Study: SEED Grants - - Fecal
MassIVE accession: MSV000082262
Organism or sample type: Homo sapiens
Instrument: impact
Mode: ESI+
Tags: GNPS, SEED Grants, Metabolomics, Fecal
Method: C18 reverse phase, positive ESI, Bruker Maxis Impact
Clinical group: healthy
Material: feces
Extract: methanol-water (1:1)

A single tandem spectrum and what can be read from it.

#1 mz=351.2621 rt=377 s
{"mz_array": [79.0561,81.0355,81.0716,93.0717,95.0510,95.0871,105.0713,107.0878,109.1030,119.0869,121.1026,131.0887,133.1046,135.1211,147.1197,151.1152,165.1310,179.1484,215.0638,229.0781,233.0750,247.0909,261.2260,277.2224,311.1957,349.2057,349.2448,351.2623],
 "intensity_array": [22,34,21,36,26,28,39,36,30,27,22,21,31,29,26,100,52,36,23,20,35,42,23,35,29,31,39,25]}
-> By mass alone: 109.1030 C8H13+, 95.0871 C7H11+, 95.0510 C6H7O+, 93.0717 C7H9+, 81.0355 C5H5O+. Formula: undetermined. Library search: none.
